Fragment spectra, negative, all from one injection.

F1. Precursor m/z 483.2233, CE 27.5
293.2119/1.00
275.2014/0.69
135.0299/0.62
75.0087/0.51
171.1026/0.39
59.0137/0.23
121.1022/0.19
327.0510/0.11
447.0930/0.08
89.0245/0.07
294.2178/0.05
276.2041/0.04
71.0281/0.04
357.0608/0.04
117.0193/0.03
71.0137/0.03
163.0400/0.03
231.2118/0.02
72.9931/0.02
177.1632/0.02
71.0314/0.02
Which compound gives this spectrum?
Candidate ion formulas, none certain: C24H35O10- 0.88. The first would be C24H36O10 as [M-H]-. Assuming C24H35O10-: fragments: 293.2119 C18H29O3-, 275.2014 C18H27O2-, 171.1026 C9H15O3-, 135.0299 C4H7O5-, 121.1022 C9H13-, 89.0245 C3H5O3-, 75.0087 C2H3O3-, 59.0137 C2H3O2-.

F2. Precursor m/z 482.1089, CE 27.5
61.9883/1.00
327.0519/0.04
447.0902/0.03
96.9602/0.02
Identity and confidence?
Candidate ion formulas, none certain: C16H24N3O12S- 0.51.

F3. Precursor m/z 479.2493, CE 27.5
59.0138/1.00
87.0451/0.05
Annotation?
Ion formula probably C22H39O11-.
Peak formulas, by exact mass: m/z 59.0138 C2H3O2- | m/z 87.0451 C4H7O2-

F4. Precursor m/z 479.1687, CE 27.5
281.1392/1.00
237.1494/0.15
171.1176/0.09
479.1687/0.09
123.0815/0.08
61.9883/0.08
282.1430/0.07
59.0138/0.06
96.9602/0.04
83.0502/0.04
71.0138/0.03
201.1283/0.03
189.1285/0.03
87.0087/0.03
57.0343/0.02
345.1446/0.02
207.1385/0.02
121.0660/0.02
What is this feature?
Low-mass fragments fit 171.1176 C13H15-, 123.0815 C8H11O-, 59.0138 C2H3O2-. Candidate ion formulas, none certain: C22H27N2O10- 0.10.

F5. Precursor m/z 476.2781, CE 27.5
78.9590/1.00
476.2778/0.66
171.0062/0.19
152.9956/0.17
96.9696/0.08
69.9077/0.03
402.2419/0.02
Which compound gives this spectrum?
Likely GP-NAE 18:2, CCCCCC=CCC=CCCCCCCCC(=O)NCCOP(=O)(O)OCC(O)CO or a close isomer (C23H44NO7P, [M-H]-). Likely class: Glycerophospholipids.
Peak formulas, by exact mass: m/z 78.9590 O3P- | m/z 96.9696 H2O4P- | m/z 152.9956 C3H6O5P- | m/z 171.0062 C3H8O6P- | m/z 476.2778 precursor
Structure candidates for C23H44NO7P [M-H]-, most likely first: GP-NAE 18:2, CCCCCC=CCC=CCCCCCCCC(=O)NCCOP(=O)(O)OCC(O)CO: 78% | other: 22%

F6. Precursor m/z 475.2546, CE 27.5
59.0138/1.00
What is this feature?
Ion formula probably C23H39O10-.
Peak formulas, by exact mass: m/z 59.0138 C2H3O2-

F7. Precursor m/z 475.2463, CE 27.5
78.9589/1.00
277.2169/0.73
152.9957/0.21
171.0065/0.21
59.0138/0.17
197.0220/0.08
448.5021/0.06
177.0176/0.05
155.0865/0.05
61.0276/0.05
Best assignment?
Candidate ion formulas, none certain: C23H40O8P- 0.86. The first would be C23H41O8P as [M-H]-. Assuming C23H40O8P-: assigned ions: 277.2169 C18H29O2-, 197.0220 C5H10O6P-, 177.0176 C2H10O7P-, 171.0065 C3H8O6P-, 155.0865 C12H11-, 152.9957 C3H6O5P-, 78.9589 O3P-, 59.0138 C2H3O2-.

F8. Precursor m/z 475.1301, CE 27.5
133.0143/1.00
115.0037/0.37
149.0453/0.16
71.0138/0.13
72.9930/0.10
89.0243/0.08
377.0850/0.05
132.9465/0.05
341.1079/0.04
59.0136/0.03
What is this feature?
Ion formula probably C16H27O16-.
Peak formulas, by exact mass: m/z 71.0138 C3H3O2- | m/z 72.9930 C2HO3- | m/z 89.0243 C3H5O3- | m/z 115.0037 C4H3O4- | m/z 133.0143 C4H5O5- | m/z 149.0453 C5H9O5-

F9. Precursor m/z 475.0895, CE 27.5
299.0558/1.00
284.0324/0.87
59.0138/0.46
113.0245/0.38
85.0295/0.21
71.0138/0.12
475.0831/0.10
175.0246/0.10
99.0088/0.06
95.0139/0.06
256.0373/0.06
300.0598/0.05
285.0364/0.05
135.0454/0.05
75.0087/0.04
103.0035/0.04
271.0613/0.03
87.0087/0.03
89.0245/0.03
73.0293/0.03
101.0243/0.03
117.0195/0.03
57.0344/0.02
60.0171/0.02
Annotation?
[M-H]- of C22H20O12; a weak lead is COc1ccc(-c2cc(=O)c3c(O)cc(O)cc3o2)cc1OC1OC(C(=O)O)C(O)C(O)C1O or something close to it. Likely class: Flavonoids.
Peak formulas, by exact mass: m/z 59.0138 C2H3O2- | m/z 71.0138 C3H3O2- | m/z 75.0087 C2H3O3- | m/z 85.0295 C4H5O2- | m/z 95.0139 C5H3O2- | m/z 99.0088 C4H3O3- | m/z 113.0245 C5H5O3- | m/z 135.0454 C8H7O2- | m/z 175.0246 C6H7O6- | m/z 284.0324 C15H8O6-• | m/z 299.0558 C16H11O6-

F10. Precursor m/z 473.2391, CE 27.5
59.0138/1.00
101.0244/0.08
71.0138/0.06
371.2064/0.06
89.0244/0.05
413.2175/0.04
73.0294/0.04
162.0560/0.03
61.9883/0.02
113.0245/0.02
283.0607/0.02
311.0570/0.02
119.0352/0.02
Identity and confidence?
Ion C23H37O10-, likely [M-H]- of C23H38O10; structure open. Likely class: Prenol lipids.
Peak formulas, by exact mass: m/z 59.0138 C2H3O2- | m/z 71.0138 C3H3O2- | m/z 89.0244 C3H5O3- | m/z 101.0244 C4H5O3- | m/z 413.2175 C21H33O8- loss of C2H4O2

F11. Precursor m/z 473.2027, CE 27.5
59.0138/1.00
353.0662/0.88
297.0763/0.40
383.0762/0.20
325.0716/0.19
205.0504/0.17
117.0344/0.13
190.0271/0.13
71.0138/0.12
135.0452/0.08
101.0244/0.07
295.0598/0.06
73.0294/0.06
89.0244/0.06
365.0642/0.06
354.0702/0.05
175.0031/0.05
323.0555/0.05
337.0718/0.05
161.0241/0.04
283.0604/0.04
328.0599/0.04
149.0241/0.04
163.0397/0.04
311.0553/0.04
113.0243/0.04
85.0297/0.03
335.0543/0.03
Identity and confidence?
Ion C22H33O11-, likely [M-H]- of C22H34O11; structure open.

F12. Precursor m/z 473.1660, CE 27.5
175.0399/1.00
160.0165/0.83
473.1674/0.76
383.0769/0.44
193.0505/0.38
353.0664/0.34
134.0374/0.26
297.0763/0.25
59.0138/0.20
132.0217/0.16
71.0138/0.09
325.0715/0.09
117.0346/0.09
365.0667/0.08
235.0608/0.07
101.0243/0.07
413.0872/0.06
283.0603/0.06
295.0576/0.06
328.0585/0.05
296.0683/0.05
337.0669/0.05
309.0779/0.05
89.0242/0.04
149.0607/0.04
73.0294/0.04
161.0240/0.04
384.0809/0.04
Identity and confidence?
[M-H]- of C21H30O12; a weak lead is 6-Feruloylglucose 2,3,4-trihydroxy-3-methylbutylglycoside, COc1cc(C=CC(=O)OCC2OC(OCC(O)C(C)(O)CO)C(O)C(O)C2O)ccc1O or something close to it. Likely class: Fatty Acyls.
Peak formulas, by exact mass: m/z 59.0138 C2H3O2- | m/z 71.0138 C3H3O2- | m/z 73.0294 C3H5O2- | m/z 89.0242 C3H5O3- | m/z 101.0243 C4H5O3- | m/z 117.0346 C8H5O- | m/z 134.0374 C8H6O2-• | m/z 149.0607 C9H9O2- | m/z 161.0240 C9H5O3- | m/z 175.0399 C10H7O3- | m/z 193.0505 C10H9O4- | m/z 235.0608 C12H11O5- | m/z 309.0779 C18H13O5- | m/z 325.0715 C18H13O6- | m/z 473.1674 precursor
Structure candidates for C21H30O12 [M-H]-, most likely first: 6-Feruloylglucose 2,3,4-trihydroxy-3-methylbutylglycoside, COc1cc(C=CC(=O)OCC2OC(OCC(O)C(C)(O)CO)C(O)C(O)C2O)ccc1O: 7% | COc1cc(C=CC(=O)OCC2OC(OCC(C)(O)C(O)CO)C(O)C(O)C2O)ccc1O (in silico): 3% | other: 90%

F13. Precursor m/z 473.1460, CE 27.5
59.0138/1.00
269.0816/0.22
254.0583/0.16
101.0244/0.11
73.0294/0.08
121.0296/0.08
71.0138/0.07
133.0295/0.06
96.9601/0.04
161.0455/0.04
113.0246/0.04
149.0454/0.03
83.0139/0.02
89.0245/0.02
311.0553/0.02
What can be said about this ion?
Ion formula probably C24H25O10-.
Peak formulas, by exact mass: m/z 59.0138 C2H3O2- | m/z 71.0138 C3H3O2- | m/z 73.0294 C3H5O2- | m/z 101.0244 C4H5O3- | m/z 121.0296 C7H5O2- | m/z 133.0295 C8H5O2- | m/z 161.0455 C6H9O5- | m/z 254.0583 C15H10O4-• | m/z 269.0816 C16H13O4-

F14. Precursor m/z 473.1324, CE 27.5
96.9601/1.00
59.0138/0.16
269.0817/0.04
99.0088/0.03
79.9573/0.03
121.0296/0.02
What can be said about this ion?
Low-mass fragments fit 59.0138 C2H3O2-. Candidate ion formulas, none certain: C22H25N4O4S2- 0.39.

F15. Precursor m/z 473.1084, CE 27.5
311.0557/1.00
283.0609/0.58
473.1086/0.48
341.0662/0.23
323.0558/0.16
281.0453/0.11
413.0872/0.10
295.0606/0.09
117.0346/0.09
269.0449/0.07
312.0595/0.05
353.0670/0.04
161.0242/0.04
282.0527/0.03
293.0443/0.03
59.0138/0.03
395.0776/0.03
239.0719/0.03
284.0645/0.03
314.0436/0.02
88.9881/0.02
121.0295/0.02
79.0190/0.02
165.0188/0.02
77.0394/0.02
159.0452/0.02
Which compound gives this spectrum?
Likely Vitexin 2''-acetate, CC(=O)OC1C(c2c(O)cc(O)c3c(=O)cc(-c4ccc(O)cc4)oc23)OC(CO)C(O)C1O or a close isomer (C23H22O11, [M-H]-). Likely class: Flavonoids.
Peak formulas, by exact mass: m/z 117.0346 C8H5O- | m/z 269.0449 C15H9O5- | m/z 281.0453 C16H9O5- | m/z 283.0609 C16H11O5- | m/z 295.0606 C17H11O5- | m/z 311.0557 C17H11O6- | m/z 323.0558 C18H11O6- | m/z 341.0662 C18H13O7- | m/z 353.0670 C19H13O7- | m/z 413.0872 C21H17O9- loss of C2H4O2 | m/z 473.1086 precursor

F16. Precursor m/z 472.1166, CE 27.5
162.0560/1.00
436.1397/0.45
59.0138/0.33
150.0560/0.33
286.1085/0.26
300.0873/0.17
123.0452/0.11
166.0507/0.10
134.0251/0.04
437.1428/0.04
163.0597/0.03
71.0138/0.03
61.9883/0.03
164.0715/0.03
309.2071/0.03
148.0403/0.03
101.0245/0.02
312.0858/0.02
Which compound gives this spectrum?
Ion formula probably C24H23ClNO7-.
Peak formulas, by exact mass: m/z 59.0138 C2H3O2- | m/z 123.0452 C7H7O2- | m/z 134.0251 C7H4NO2- | m/z 150.0560 C8H8NO2- | m/z 162.0560 C9H8NO2- | m/z 166.0507 C8H8NO3- | m/z 286.1085 C16H16NO4- | m/z 300.0873 C16H14NO5- | m/z 436.1397 C24H22NO7- loss of HCl

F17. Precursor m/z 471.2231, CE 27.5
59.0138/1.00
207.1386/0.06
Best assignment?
Ion formula probably C23H35O10-.
Peak formulas, by exact mass: m/z 59.0138 C2H3O2- | m/z 207.1386 C13H19O2-

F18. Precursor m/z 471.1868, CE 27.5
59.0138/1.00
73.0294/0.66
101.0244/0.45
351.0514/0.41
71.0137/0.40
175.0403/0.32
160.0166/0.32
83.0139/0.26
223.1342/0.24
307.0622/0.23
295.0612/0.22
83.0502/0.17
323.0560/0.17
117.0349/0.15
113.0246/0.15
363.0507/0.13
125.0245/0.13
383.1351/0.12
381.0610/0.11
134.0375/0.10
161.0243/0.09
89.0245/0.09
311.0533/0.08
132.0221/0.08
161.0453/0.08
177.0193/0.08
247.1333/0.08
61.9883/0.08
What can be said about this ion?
Ion C22H31O11-, likely [M+HCOO]- of C21H30O9; structure open.
Peak formulas, by exact mass: m/z 59.0138 C2H3O2- | m/z 71.0137 C3H3O2- | m/z 73.0294 C3H5O2- | m/z 83.0139 C4H3O2- | m/z 83.0502 C5H7O- | m/z 89.0245 C3H5O3- | m/z 101.0244 C4H5O3- | m/z 113.0246 C5H5O3- | m/z 117.0349 C8H5O- | m/z 125.0245 C6H5O3- | m/z 134.0375 C8H6O2-• | m/z 161.0243 C9H5O3- | m/z 161.0453 C6H9O5- | m/z 175.0403 C10H7O3- | m/z 177.0193 C9H5O4- | m/z 223.1342 C13H19O3- | m/z 247.1333 C15H19O3- | m/z 383.1351 C18H23O9- loss of C4H8O2

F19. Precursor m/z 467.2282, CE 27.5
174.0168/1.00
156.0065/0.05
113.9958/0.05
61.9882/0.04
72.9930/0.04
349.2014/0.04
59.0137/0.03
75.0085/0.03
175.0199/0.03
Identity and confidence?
Ion formula probably C24H35O9-.
Peak formulas, by exact mass: m/z 174.0168 C6H6O6-•

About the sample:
Species named by the depositors: Erythrina variegata
MS platform: Q Exactive
Title: Reference metabolome of Erythrina variegata, several tissues, redundant spectra removed
